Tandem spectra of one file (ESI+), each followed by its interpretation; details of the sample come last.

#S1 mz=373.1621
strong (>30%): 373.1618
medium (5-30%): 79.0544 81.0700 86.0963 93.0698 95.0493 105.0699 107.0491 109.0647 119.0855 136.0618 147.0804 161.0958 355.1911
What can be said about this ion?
By mass alone: 136.0618 C5H6N5+, 119.0855 C9H11+, 109.0647 C7H9O+, 107.0491 C7H7O+, 105.0699 C8H9+, 95.0493 C6H7O+, 93.0698 C7H9+, 86.0963 C5H12N+, 81.0700 C6H9+, 79.0544 C6H7+. Commonly read as 136.0618 (protonated adenine), 86.0963 (leucine or isoleucine immonium), though other structures fit. Formula candidates: C17H21N6O4+, score 0.08. It comes off at 210 s.

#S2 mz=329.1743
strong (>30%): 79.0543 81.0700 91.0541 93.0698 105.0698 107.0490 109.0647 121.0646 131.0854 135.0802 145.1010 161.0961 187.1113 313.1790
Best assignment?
By mass alone: 145.1010 C11H13+, 135.0802 C9H11O+, 131.0854 C10H11+, 121.0646 C8H9O+, 109.0647 C7H9O+, 107.0490 C7H7O+, 105.0698 C8H9+, 93.0698 C7H9+, 91.0541 C7H7+, 81.0700 C6H9+, 79.0543 C6H7+. Commonly read as 91.0541 (benzyl or tropylium), though other structures fit. It comes off at 219 s.

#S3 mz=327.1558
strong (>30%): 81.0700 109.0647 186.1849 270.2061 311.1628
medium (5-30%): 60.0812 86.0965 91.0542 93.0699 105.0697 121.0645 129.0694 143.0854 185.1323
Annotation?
By mass alone: 143.0854 C11H11+, 129.0694 C10H9+, 121.0645 C8H9O+, 109.0647 C7H9O+, 105.0697 C8H9+, 93.0699 C7H9+, 91.0542 C7H7+, 86.0965 C5H12N+, 81.0700 C6H9+, 60.0812 C3H10N+. Commonly read as 91.0542 (benzyl or tropylium), 86.0965 (leucine or isoleucine immonium), though other structures fit. It comes off at 261 s.

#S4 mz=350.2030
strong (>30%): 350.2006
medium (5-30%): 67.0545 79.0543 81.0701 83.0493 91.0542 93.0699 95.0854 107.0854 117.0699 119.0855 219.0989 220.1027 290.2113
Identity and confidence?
By mass alone: 119.0855 C9H11+, 117.0699 C9H9+, 107.0854 C8H11+, 95.0854 C7H11+, 93.0699 C7H9+, 91.0542 C7H7+, 83.0493 C5H7O+, 81.0701 C6H9+, 79.0543 C6H7+, 67.0545 C5H7+. Commonly read as 91.0542 (benzyl or tropylium), though other structures fit. It comes off at 278 s.

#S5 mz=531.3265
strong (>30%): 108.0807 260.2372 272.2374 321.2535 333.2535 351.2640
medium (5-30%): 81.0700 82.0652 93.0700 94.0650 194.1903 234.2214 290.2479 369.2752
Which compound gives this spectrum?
Tentative composition C26H47N2O9+. Confidence 0.55. It comes off at 260 s.
Fragment ions: 81.0700 C6H9+; 82.0652 C5H8N+; 93.0700 C7H9+; 94.0650 C6H8N+; 108.0807 C7H10N+; 194.1903 C13H24N+; 234.2214 C16H28N+; 260.2372 C18H30N+; 272.2374 C19H30N+; 290.2479 C19H32NO+; 321.2535 C19H33N2O2+; 333.2535 C20H33N2O2+; 351.2640 C20H35N2O3+; 369.2752 C20H37N2O4+

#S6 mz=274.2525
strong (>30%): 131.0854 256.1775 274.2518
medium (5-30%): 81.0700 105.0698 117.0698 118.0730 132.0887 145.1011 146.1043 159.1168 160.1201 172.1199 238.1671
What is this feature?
Tentative composition C19H32N+. It comes off at 314 s.

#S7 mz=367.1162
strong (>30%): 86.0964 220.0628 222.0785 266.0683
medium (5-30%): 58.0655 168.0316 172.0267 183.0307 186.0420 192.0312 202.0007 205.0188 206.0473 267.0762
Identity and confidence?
By mass alone: 86.0964 C5H12N+, 58.0655 C3H8N+. Commonly read as 86.0964 (leucine or isoleucine immonium), though other structures fit. Formula candidates: C15H20N4O5P+, score 0.11. It comes off at 210 s.

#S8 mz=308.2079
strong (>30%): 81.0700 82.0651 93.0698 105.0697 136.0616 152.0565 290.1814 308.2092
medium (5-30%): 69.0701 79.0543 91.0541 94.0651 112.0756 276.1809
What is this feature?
Precursor loses CH4O to 276.1809. By mass alone: 136.0616 C5H6N5+, 105.0697 C8H9+, 94.0651 C6H8N+, 93.0698 C7H9+, 91.0541 C7H7+, 82.0651 C5H8N+, 81.0700 C6H9+, 79.0543 C6H7+, 69.0701 C5H9+. Commonly read as 136.0616 (protonated adenine), 91.0541 (benzyl or tropylium), though other structures fit. It comes off at 223 s.

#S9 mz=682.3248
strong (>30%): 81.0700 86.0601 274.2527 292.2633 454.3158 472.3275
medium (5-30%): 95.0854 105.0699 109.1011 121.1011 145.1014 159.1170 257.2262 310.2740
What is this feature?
By mass alone: 159.1170 C12H15+, 145.1014 C11H13+, 121.1011 C9H13+, 109.1011 C8H13+, 105.0699 C8H9+, 95.0854 C7H11+, 86.0601 C4H8NO+, 81.0700 C6H9+. It comes off at 293 s.

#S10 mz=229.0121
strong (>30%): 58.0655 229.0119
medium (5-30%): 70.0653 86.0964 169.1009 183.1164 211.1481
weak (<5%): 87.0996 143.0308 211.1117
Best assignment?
No annotation. It comes off at 214 s.

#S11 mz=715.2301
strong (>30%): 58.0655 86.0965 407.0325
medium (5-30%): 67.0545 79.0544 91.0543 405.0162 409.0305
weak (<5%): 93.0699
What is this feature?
By mass alone: 91.0543 C7H7+, 86.0965 C5H12N+, 79.0544 C6H7+, 67.0545 C5H7+, 58.0655 C3H8N+. Commonly read as 86.0965 (leucine or isoleucine immonium), though other structures fit. Formula candidates: C29H39N4O17+, score 0.28. It comes off at 233 s.

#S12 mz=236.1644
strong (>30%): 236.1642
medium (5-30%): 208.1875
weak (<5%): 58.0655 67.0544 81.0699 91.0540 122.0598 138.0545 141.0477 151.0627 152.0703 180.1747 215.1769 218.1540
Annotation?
Composition C14H22NO2+; not identified further. It comes off at 203 s.

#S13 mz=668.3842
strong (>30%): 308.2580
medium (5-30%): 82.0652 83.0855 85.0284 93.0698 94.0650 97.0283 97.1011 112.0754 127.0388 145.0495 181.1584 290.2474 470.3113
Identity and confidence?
C31H58NO14+; most likely C31H57NO14 as [M+H]+. No structure assigned. Confidence 0.83. It comes off at 241 s.
Fragment ions: 82.0652 C5H8N+; 83.0855 C6H11+; 85.0284 C4H5O2+; 93.0698 C7H9+; 94.0650 C6H8N+; 97.0283 C5H5O2+; 97.1011 C7H13+; 112.0754 C6H10NO+; 127.0388 C6H7O3+; 145.0495 C6H9O4+; 181.1584 C12H21O+; 290.2474 C19H32NO+; 308.2580 C19H34NO2+; 470.3113 C25H44NO7+

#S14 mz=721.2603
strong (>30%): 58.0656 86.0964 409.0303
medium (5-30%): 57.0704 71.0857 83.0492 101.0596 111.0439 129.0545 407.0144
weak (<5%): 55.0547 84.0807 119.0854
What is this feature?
By mass alone: 129.0545 C6H9O3+, 111.0439 C6H7O2+, 101.0596 C5H9O2+, 86.0964 C5H12N+, 83.0492 C5H7O+, 71.0857 C5H11+, 58.0656 C3H8N+. Commonly read as 86.0964 (leucine or isoleucine immonium), though other structures fit. Formula candidates: C37H41N2O13+, score 0.18. It comes off at 258 s.

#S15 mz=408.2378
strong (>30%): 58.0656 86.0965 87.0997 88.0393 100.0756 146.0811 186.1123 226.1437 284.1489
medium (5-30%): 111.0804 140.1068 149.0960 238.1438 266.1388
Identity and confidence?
Tentative composition C22H34NO6+. Confidence 0.69. It comes off at 250 s.
Fragment ions: 58.0656 C3H8N+; 86.0965 C5H12N+; 88.0393 C3H6NO2+; 100.0756 C5H10NO+; 111.0804 C7H11O+; 140.1068 C8H14NO+; 146.0811 C6H12NO3+; 149.0960 C10H13O+; 186.1123 C9H16NO3+; 226.1437 C12H20NO3+; 238.1438 C13H20NO3+; 266.1388 C14H20NO4+; 284.1489 C14H22NO5+

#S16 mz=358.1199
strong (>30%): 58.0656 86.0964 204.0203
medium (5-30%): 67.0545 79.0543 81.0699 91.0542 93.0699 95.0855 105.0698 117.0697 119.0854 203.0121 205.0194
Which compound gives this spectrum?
By mass alone: 119.0854 C9H11+, 117.0697 C9H9+, 105.0698 C8H9+, 95.0855 C7H11+, 93.0699 C7H9+, 91.0542 C7H7+, 86.0964 C5H12N+, 81.0699 C6H9+, 79.0543 C6H7+, 67.0545 C5H7+, 58.0656 C3H8N+. Commonly read as 86.0964 (leucine or isoleucine immonium), though other structures fit. Formula candidates: C18H17FN3O4+, score 0.11. It comes off at 232 s.

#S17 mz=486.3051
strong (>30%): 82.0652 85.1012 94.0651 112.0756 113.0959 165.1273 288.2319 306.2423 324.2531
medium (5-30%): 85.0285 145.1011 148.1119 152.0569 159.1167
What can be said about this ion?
Tentative composition C25H44NO8+. Confidence 0.54. It comes off at 260 s.
Fragment ions: 82.0652 C5H8N+; 85.0285 C4H5O2+; 85.1012 C6H13+; 94.0651 C6H8N+; 112.0756 C6H10NO+; 113.0959 C7H13O+; 145.1011 C11H13+; 148.1119 C10H14N+; 159.1167 C12H15+; 165.1273 C11H17O+; 288.2319 C19H30NO+; 306.2423 C19H32NO2+; 324.2531 C19H34NO3+

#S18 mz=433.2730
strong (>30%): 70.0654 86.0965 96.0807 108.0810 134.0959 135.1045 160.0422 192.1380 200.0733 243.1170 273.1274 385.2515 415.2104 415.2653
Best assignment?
By mass alone: 134.0959 C9H12N+, 108.0810 C7H10N+, 96.0807 C6H10N+, 86.0965 C5H12N+, 70.0654 C4H8N+. Commonly read as 86.0965 (leucine or isoleucine immonium), 70.0654 (proline immonium), though other structures fit. It comes off at 208 s.

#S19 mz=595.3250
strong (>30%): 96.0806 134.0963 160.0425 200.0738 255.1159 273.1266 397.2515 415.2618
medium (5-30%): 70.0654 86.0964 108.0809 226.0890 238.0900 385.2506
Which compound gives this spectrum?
Precursor loses C6H12O6 to 415.2618. Formula candidates: C27H51N2O10S+, score 0.75. If C27H51N2O10S+: fragment formulas: 415.2618 C21H39N2O4S+, 397.2515 C21H37N2O3S+, 385.2506 C20H37N2O3S+, 238.0900 C12H16NO2S+, 226.0890 C11H16NO2S+, 200.0738 C9H14NO2S+, 160.0425 C6H10NO2S+, 134.0963 C9H12N+, 108.0809 C7H10N+, 96.0806 C6H10N+, 86.0964 C5H12N+, 70.0654 C4H8N+. It comes off at 207 s.

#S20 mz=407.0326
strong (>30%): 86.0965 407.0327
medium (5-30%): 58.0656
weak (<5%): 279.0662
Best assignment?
C15H25Br2N2O+; most likely C15H24Br2N2O as [M+H]+. No structure assigned. Confidence 0.78. It comes off at 280 s.
Chance of each structure for C15H24Br2N2O [M+H]+: Aplysamine-1, CN(C)CCCOc1c(Br)cc(CCN(C)C)cc1Br, p=46%; something else, p=54%
Fragment ions: 58.0656 C3H8N+; 86.0965 C5H12N+; 407.0327 C15H25Br2N2O+ precursor

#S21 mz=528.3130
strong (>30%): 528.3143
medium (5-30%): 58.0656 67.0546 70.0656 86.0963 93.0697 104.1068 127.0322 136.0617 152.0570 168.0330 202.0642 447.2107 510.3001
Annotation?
Tentative composition C25H47NNaO9+. Another ion of the same compound would help confirm this. It comes off at 248 s.

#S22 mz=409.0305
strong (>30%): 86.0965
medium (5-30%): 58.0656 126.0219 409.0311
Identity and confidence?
By mass alone: 86.0965 C5H12N+, 58.0656 C3H8N+. Commonly read as 86.0965 (leucine or isoleucine immonium), though other structures fit. Formula candidates: C20H13N2O4S2+, score 0.67. Top candidate: [M+H]+ of C20H12N2O4S2. It comes off at 306 s.

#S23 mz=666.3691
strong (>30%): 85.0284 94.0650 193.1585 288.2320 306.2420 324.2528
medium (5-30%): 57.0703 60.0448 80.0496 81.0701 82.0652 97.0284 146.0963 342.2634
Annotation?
C31H56NO14+; most likely C31H55NO14 as [M+H]+. No structure assigned. Confidence 0.84. It comes off at 239 s.
Fragment ions: 57.0703 C4H9+; 60.0448 C2H6NO+; 80.0496 C5H6N+; 81.0701 C6H9+; 82.0652 C5H8N+; 85.0284 C4H5O2+; 94.0650 C6H8N+; 97.0284 C5H5O2+; 146.0963 C10H12N+; 193.1585 C13H21O+; 288.2320 C19H30NO+; 306.2420 C19H32NO2+; 324.2528 C19H34NO3+; 342.2634 C19H36NO4+

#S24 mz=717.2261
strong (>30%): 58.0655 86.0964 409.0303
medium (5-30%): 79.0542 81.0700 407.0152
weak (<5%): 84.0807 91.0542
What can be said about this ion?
By mass alone: 86.0964 C5H12N+, 81.0700 C6H9+, 79.0542 C6H7+, 58.0655 C3H8N+. Commonly read as 86.0964 (leucine or isoleucine immonium), though other structures fit. It comes off at 228 s.

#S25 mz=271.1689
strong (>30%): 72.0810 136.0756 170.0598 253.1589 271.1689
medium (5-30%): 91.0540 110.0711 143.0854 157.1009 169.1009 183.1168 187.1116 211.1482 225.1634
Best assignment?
Tentative composition C18H23O2+. Confidence 0.78. It comes off at 199 s.
Chance of each structure for C18H22O2 [M+H]+: Dienedione, CC12CCC3=C4CCC(=O)C=C4CCC3C1CCC2=O, p=21%; Trenbolone, CC12C=CC3=C4CCC(=O)C=C4CCC3C1CCC2O, p=16%; CC1(O)CCC2C3CCC4=CC(=O)CCC4=C3C=CC21, p=6%; something else, p=57%
Fragment ions: 91.0540 C7H7+; 143.0854 C11H11+; 157.1009 C12H13+; 169.1009 C13H13+; 183.1168 C14H15+; 187.1116 C13H15O+; 211.1482 C16H19+; 225.1634 C17H21+; 253.1589 C18H21O+; 271.1689 C18H23O2+ precursor

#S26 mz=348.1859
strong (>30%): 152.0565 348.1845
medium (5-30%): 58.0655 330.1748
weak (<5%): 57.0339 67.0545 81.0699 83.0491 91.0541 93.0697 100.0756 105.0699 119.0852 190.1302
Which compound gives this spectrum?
Precursor loses H2O to 330.1748. By mass alone: 119.0852 C9H11+, 105.0699 C8H9+, 100.0756 C5H10NO+, 93.0697 C7H9+, 91.0541 C7H7+, 83.0491 C5H7O+, 81.0699 C6H9+, 67.0545 C5H7+, 58.0655 C3H8N+, 57.0339 C3H5O+. It comes off at 243 s.

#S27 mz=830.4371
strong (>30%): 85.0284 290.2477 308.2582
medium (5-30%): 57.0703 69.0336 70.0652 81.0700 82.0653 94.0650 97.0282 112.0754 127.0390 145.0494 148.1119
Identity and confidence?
By mass alone: 148.1119 C10H14N+, 145.0494 C6H9O4+, 127.0390 C6H7O3+, 112.0754 C6H10NO+, 97.0282 C5H5O2+, 94.0650 C6H8N+, 85.0284 C4H5O2+, 82.0653 C5H8N+, 81.0700 C6H9+, 70.0652 C4H8N+, 69.0336 C4H5O+, 57.0703 C4H9+. It comes off at 216 s.

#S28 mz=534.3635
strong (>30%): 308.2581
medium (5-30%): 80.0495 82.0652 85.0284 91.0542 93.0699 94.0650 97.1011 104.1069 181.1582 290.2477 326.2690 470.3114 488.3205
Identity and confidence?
Tentative composition C27H52NO9+. Confidence 0.55. It comes off at 293 s.
Fragment ions: 85.0284 C4H5O2+; 91.0542 C7H7+; 93.0699 C7H9+; 97.1011 C7H13+; 181.1582 C12H21O+; 290.2477 C19H32NO+; 308.2581 C19H34NO2+; 326.2690 C19H36NO3+; 470.3114 C25H44NO7+; 488.3205 C25H46NO8+

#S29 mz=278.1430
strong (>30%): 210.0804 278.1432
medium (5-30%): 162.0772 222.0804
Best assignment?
C13H20N5S+; most likely C13H19N5S as [M+H]+. No structure assigned. Confidence 0.79. It comes off at 241 s.
Fragment ions: 162.0772 C7H8N5+; 210.0804 C8H12N5S+; 222.0804 C9H12N5S+; 278.1432 C13H20N5S+ precursor

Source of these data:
Source given for the study: environmental samples
Mass spectrometer: Q Exactive
Method: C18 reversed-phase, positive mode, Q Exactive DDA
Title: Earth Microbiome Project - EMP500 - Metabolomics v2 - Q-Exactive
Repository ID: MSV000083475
